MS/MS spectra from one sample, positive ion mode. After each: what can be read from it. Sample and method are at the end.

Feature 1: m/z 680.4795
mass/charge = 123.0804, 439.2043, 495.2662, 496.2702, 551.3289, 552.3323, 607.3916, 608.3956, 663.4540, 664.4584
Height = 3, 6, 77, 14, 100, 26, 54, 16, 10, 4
label = -, C26H32O4P+, C30H40O4P+, -, C34H48O4P+, -, C38H56O4P+ (loss of C4H11N), -, C42H64O4P+ (loss of NH3), -
ID: [M+NH4]+ of C42H63O4P, probably Tris(2,4-di-tert-butylphenyl)phosphate, CC(C)(C)c1ccc(OP(=O)(Oc2ccc(C(C)(C)C)cc2C(C)(C)C)Oc2ccc(C(C)(C)C)cc2C(C)(C)C)c(C(C)(C)C)c1. Likely class: Organic phosphoric acids and derivatives. Elutes at 8.6 min.
Ranked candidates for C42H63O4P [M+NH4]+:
- Tris(2,4-di-tert-butylphenyl)phosphate, CC(C)(C)c1ccc(OP(=O)(Oc2ccc(C(C)(C)C)cc2C(C)(C)C)Oc2ccc(C(C)(C)C)cc2C(C)(C)C)c(C(C)(C)C)c1: 79%
- none of these: 21%

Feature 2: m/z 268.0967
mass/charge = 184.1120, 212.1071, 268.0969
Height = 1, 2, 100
label = C13H14N+ (loss of C3O3), C14H14NO+ (loss of C2O2), C16H14NO3+ (precursor)
ID: Ion formula C16H14NO3+; adduct and structure open. Likely class: Coumarins and derivatives. Elutes at 6.2 min.
Ranked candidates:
- Coumarin 343, O=C(O)c1cc2cc3c4c(c2oc1=O)CCCN4CCC3 as [M+H-H2O]+: 30%
- Cc1cc(=O)oc2c1c(=O)n1c3c(cccc23)CCC1 as [M+H]+: 8%
- none of these: 62%

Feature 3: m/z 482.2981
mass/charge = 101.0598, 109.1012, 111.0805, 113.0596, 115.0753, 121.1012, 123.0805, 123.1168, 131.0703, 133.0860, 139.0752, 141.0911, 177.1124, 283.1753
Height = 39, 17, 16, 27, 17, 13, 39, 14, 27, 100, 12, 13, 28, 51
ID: Candidate ion formulas, none certain: C22H44NO10+, score 0.15. By mass alone: 141.0911 C8H13O2+, 133.0860 C6H13O3+, 131.0703 C6H11O3+, 123.1168 C9H15+, 123.0805 C8H11O+, 121.1012 C9H13+, 115.0753 C6H11O2+, 113.0596 C6H9O2+, 111.0805 C7H11O+, 109.1012 C8H13+, 101.0598 C5H9O2+. Elutes at 8.6 min.

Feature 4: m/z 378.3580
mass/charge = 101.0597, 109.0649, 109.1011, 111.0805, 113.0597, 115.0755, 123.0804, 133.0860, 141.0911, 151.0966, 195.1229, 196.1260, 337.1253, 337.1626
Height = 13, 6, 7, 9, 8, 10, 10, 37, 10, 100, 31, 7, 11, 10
label = C5H9O2+, C7H9O+, C8H13+, C7H11O+, C6H9O2+, C6H11O2+, C8H11O+, -, C8H13O2+, C6H15O4+, -, -, -, -
ID: [M+NH4]+ of C21H44O4; a weak lead is 2-[2-(2-pentadecoxyethoxy)ethoxy]ethanol, CCCCCCCCCCCCCCCOCCOCCOCCO or something close to it. Elutes at 8.1 min.
Ranked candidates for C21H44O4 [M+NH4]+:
- 2-[2-(2-pentadecoxyethoxy)ethoxy]ethanol, CCCCCCCCCCCCCCCOCCOCCOCCO: 53%
- none of these: 47%

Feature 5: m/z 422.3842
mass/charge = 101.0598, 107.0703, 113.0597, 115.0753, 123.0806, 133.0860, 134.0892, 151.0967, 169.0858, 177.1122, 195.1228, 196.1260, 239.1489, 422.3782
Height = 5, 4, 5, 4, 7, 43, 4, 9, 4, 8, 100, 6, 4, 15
label = C5H9O2+, -, C6H9O2+, -, C8H11O+, -, -, C6H15O4+, -, -, C8H19O5+, -, -, -
ID: Likely formula C23H48O5 ([M+NH4]+, ion C23H52NO5+). Likely class: Organooxygen compounds. Elutes at 8.1 min.
Ranked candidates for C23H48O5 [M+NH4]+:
- 2-[2-[2-(2-pentadecoxyethoxy)ethoxy]ethoxy]ethanol, CCCCCCCCCCCCCCCOCCOCCOCCOCCO: 48%
- none of these: 52%

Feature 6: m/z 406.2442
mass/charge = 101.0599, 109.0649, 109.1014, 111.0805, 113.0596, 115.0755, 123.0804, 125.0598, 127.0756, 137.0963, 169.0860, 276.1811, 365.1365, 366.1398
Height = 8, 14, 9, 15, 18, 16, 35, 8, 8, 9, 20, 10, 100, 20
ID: Tentative composition C19H36NO8+. This scan alone may not settle the call. Elutes at 7.5 min.

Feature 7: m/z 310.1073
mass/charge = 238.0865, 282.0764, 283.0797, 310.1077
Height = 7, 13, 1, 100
label = C15H12NO2+ (loss of C3H4O2), C16H12NO4+ (loss of C2H4), -, C18H16NO4+ (precursor)
ID: Likely formula C18H15NO4 ([M+H]+, ion C18H16NO4+). Elutes at 2.2 min.
Ranked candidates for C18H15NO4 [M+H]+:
- ethyl 4-(1,3-dioxo-4H-isoquinolin-2-yl)benzoate, CCOC(=O)c1ccc(N2C(=O)Cc3ccccc3C2=O)cc1: 12%
- none of these: 88%

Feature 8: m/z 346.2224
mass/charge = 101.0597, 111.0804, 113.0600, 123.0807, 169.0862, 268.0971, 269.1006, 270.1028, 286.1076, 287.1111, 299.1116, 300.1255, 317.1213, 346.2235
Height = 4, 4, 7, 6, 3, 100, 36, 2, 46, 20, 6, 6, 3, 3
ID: Tentative composition C17H32NO6+. The call may need more than this one scan. Much of the strong signal is not assigned to this ion. Elutes at 5.5 min.

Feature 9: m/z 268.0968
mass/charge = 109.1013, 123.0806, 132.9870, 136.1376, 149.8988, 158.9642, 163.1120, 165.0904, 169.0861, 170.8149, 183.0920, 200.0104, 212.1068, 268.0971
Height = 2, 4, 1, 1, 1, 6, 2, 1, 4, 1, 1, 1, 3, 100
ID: Tentative composition C16H14NO3+. This scan alone may not settle the call. Elutes at 6.7 min.

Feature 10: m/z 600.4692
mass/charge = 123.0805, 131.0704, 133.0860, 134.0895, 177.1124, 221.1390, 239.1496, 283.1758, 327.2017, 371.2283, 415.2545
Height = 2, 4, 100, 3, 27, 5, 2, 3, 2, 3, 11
label = -, -, C6H13O3+, -, C8H17O4+, C10H21O5+, -, -, -, -, C18H39O10+
ID: [M+NH4]+ of C30H62O10; probably Polidocanol, CCCCCCCCCCCCOCCOCCOCCOCCOCCOCCOCCOCCOCCO or a near isomer. Elutes at 7.8 min.
Ranked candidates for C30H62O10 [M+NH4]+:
- Polidocanol, CCCCCCCCCCCCOCCOCCOCCOCCOCCOCCOCCOCCOCCO: 76%
- none of these: 24%

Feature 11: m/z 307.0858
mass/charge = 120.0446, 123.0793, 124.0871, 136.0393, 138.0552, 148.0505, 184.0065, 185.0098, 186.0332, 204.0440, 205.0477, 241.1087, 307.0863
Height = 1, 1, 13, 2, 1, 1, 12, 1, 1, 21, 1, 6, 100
label = -, -, C6H10N3+ (*Nc1nc(C)cc(C)n1), C7H6NO2+, C7H8NO2+, -, C7H6NO3S+ (*S(=O)(=O)c1ccc(NC=O)cc1), -, C6H8N3O2S+ (*S(=O)(=O)Nc1nc(C)cc(C)n1), C6H10N3O3S+, -, C13H13N4O+ (loss of H2O2S), C13H15N4O3S+ (precursor)
ID: [M+H]+ of C13H14N4O3S, probably Cc1cc(C)nc(NS(=O)(=O)c2ccc(NC=O)cc2)n1. Likely class: Benzene and substituted derivatives. Elutes at 2.2 min.
Ranked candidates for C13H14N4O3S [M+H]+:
- Cc1cc(C)nc(NS(=O)(=O)c2ccc(NC=O)cc2)n1: 72%
- none of these: 28%

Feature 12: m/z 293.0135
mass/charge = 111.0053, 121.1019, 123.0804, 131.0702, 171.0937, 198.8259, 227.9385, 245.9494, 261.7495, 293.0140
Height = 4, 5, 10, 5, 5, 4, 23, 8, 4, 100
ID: Ion formula C9H10N4NaO2S2+; adduct and structure open. Another ion of the same compound would help confirm this. Elutes at 2.3 min.

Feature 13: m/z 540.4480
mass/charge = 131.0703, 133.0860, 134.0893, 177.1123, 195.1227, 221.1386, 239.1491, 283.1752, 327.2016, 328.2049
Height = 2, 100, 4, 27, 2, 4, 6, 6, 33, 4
label = -, -, -, -, -, -, C10H23O6+, C12H27O7+, C14H31O8+, -
ID: [M+NH4]+ of C28H58O8; a weak lead is CCCCCCCCCCCCCCOCCOCCOCCOCCOCCOCCOCCO or something close to it. Elutes at 8.2 min.
Ranked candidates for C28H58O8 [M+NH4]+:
- CCCCCCCCCCCCCCOCCOCCOCCOCCOCCOCCOCCO: 51%
- CCCCCCCCCCCCC(C)OCCOCCOCCOCCOCCOCCOCCO (in silico): 3%
- none of these: 46%

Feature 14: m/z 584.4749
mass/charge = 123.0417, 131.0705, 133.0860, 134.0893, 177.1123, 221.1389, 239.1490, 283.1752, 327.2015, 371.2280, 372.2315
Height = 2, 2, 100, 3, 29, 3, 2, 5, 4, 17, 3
label = -, -, C6H13O3+, -, C8H17O4+, -, -, C12H27O7+, -, C16H35O9+, -
ID: Tentative composition C30H66NO9+. Elutes at 8.2 min.
Ranked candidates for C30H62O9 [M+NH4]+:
- CCCCCCCCCCCCCCOCCOCCOCCOCCOCCOCCOCCOCCO: 47%
- none of these: 53%

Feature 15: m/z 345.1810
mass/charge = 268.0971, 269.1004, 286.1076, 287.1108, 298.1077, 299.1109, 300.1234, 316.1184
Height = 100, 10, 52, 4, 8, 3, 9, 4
label = C16H14NO3+ (loss of C3H11NO), -, C16H16NO4+ (loss of C3H9N), -, -, -, C17H18NO4+ (loss of C2H7N), -
ID: Tentative composition C19H25N2O4+. Elutes at 5.6 min.
Ranked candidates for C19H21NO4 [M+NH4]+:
- CCCOC(=O)c1cccc(N2C(=O)C3C4CCC(C4)C3C2=O)c1: 12%
- CC(C)OC(=O)c1cccc(N2C(=O)C3C4CCC(C4)C3C2=O)c1: 8%
- CC(C)OC(=O)c1cc2cc3c4c(c2oc1=O)CCCN4CCC3: 4%
- none of these: 76%

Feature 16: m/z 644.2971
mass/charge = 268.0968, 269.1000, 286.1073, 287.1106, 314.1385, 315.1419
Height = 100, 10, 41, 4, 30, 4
label = C16H14NO3+, -, C16H16NO4+, -, C18H20NO4+, -
ID: Tentatively Coumarin 314, CCOC(=O)c1cc2cc3c4c(c2oc1=O)CCCN4CCC3 (C18H19NO4, [2M+NH4]+). Another ion of the same compound would help confirm this. Elutes at 6.2 min.

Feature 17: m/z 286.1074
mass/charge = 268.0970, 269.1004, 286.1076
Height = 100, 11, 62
label = C16H14NO3+ (loss of H2O), -, C16H16NO4+ (precursor)
ID: [M+H]+ of C16H15NO4, probably Coumarin 343, O=C(O)c1cc2cc3c4c(c2oc1=O)CCCN4CCC3. Likely class: Coumarins and derivatives. Elutes at 6.5 min.
Ranked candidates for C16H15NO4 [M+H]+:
- Coumarin 343, O=C(O)c1cc2cc3c4c(c2oc1=O)CCCN4CCC3: 81%
- none of these: 19%

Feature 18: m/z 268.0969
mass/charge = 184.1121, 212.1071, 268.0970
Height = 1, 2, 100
label = C13H14N+ (loss of C3O3), C14H14NO+ (loss of C2O2), C16H14NO3+ (precursor)
ID: Ion formula C16H14NO3+; adduct and structure open. Likely class: Coumarins and derivatives. Elutes at 5.6 min.
Ranked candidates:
- Coumarin 343, O=C(O)c1cc2cc3c4c(c2oc1=O)CCCN4CCC3 as [M+H-H2O]+: 30%
- Cc1cc(=O)oc2c1c(=O)n1c3c(cccc23)CCC1 as [M+H]+: 8%
- none of these: 62%

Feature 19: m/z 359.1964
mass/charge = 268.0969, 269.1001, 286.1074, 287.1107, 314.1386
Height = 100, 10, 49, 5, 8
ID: Tentative composition C20H27N2O4+. Much of the strong signal is not assigned to this ion. Elutes at 6.2 min.

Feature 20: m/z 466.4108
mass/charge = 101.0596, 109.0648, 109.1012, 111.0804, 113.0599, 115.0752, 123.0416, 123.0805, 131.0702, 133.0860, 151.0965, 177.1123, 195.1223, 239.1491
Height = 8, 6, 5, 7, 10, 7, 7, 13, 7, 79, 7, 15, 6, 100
label = C5H9O2+, C7H9O+, C8H13+, C7H11O+, C6H9O2+, C6H11O2+, -, C8H11O+, C6H11O3+, -, C6H15O4+, -, C8H19O5+, C10H23O6+
ID: Tentative composition C25H56NO6+. Elutes at 8.1 min.
Ranked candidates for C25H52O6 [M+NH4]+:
- CCCCCCCCCCCCCCCOCCOCCOCCOCCOCCO: 22%
- CCCCCCCCCCCCCC(C)OCCOCCOCCOCCOCCO (in silico): 3%
- none of these: 75%

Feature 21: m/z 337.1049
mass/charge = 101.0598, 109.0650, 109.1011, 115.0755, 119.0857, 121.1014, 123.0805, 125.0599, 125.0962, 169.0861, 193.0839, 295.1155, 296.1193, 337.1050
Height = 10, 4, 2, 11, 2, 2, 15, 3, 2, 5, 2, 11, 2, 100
label = C5H9O2+, C7H9O+, C8H13+, C6H11O2+, C9H11+, C9H13+, C8H11O+, C7H9O2+, C8H13O+, C9H13O3+, -, -, -, C18H18NaO5+ (precursor)
ID: Tentative composition C18H18NaO5+. Elutes at 6.9 min.

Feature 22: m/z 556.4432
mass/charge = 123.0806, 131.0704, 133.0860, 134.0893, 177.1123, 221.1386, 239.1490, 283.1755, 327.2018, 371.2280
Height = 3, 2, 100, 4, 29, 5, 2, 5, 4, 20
label = -, -, C6H13O3+, -, C8H17O4+, C10H21O5+, -, C12H27O7+, C14H31O8+, C16H35O9+
ID: [M+NH4]+ of C28H58O9; a weak lead is Octaethylene glycol monododecyl ether, CCCCCCCCCCCCOCCOCCOCCOCCOCCOCCOCCOCCO or something close to it. Elutes at 7.8 min.
Ranked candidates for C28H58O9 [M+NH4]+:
- Octaethylene glycol monododecyl ether, CCCCCCCCCCCCOCCOCCOCCOCCOCCOCCOCCOCCO: 68%
- none of these: 32%

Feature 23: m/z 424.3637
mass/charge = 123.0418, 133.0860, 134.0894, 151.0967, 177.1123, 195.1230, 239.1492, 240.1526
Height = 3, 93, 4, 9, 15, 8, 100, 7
label = -, -, -, C6H15O4+, -, C8H19O5+, C10H23O6+, -
ID: [M+NH4]+ of C22H46O6; probably Laureth-5, CCCCCCCCCCCCOCCOCCOCCOCCOCCO or a near isomer. Likely class: Organooxygen compounds. Elutes at 7.8 min.
Ranked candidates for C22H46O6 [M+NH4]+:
- Laureth-5, CCCCCCCCCCCCOCCOCCOCCOCCOCCO: 44%
- CCCCCCCCCCC(C)OCCOCCOCCOCCOCCO: 17%
- CCCCCCCCCC(CC)OCCOCCOCCOCCOCCO: 4%
- CCCCCCCC(CCCC)OCCOCCOCCOCCOCCO: 3%
- none of these: 32%

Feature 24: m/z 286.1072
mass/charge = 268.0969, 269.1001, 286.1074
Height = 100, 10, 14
label = C16H14NO3+ (loss of H2O), -, C16H16NO4+ (precursor)
ID: [M+H]+ of C16H15NO4, probably Coumarin 343, O=C(O)c1cc2cc3c4c(c2oc1=O)CCCN4CCC3. Elutes at 6.2 min.
Ranked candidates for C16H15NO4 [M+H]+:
- Coumarin 343, O=C(O)c1cc2cc3c4c(c2oc1=O)CCCN4CCC3: 81%
- none of these: 19%

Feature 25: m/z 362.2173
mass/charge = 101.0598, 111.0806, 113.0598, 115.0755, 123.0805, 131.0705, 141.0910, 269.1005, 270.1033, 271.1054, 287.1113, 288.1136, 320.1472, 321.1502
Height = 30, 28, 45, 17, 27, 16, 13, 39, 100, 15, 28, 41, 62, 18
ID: Tentative composition C17H32NO7+. This scan alone may not settle the call. Much of the strong signal is not assigned to this ion. Elutes at 6.1 min.

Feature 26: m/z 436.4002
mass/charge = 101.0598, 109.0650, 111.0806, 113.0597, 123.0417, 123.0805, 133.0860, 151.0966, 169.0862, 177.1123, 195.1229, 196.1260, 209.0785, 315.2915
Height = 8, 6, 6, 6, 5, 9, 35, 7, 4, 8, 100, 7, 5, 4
label = C5H9O2+, C7H9O+, C7H11O+, C6H9O2+, -, C8H11O+, -, C6H15O4+, -, -, C8H19O5+, -, -, -
ID: [M+NH4]+ of C24H50O5; a weak lead is 2-[2-[2-(2-hexadecoxyethoxy)ethoxy]ethoxy]ethanol, CCCCCCCCCCCCCCCCOCCOCCOCCOCCO or something close to it. Likely class: Organooxygen compounds. Elutes at 8.3 min.
Ranked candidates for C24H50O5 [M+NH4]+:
- 2-[2-[2-(2-hexadecoxyethoxy)ethoxy]ethoxy]ethanol, CCCCCCCCCCCCCCCCOCCOCCOCCOCCO: 68%
- none of these: 32%

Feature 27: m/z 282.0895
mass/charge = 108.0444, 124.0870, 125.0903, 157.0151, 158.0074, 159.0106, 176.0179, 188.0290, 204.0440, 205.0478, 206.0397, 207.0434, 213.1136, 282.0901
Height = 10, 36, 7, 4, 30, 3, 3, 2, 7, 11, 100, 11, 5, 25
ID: By mass alone: 124.0870 C6H10N3+, 108.0444 C6H6NO+. Elutes at 2.2 min.

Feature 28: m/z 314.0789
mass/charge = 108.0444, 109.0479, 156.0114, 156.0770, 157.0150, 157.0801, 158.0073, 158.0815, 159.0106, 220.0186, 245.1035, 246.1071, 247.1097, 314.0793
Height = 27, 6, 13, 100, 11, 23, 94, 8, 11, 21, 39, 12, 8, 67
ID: Ion formula C18H13NNaO3+; adduct and structure open. Another ion of the same compound would help confirm this. Elutes at 3.9 min.

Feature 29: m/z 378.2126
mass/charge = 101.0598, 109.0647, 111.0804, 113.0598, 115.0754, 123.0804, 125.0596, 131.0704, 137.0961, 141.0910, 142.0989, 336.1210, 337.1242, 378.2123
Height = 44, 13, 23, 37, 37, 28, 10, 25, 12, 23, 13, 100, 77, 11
label = C5H9O2+, C7H9O+, C7H11O+, C6H9O2+, C6H11O2+, C8H11O+, C7H9O2+, C6H11O3+, C9H13O+, C8H13O2+, -, -, -, C17H32NO8+ (precursor)
ID: Tentative composition C17H32NO8+. Another ion of the same compound would help confirm this. Elutes at 6.7 min.

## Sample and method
MS platform: Q Exactive
Method: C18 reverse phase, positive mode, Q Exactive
Run type: pooled QC
Title: Populus trees 153 microbial isolates
MassIVE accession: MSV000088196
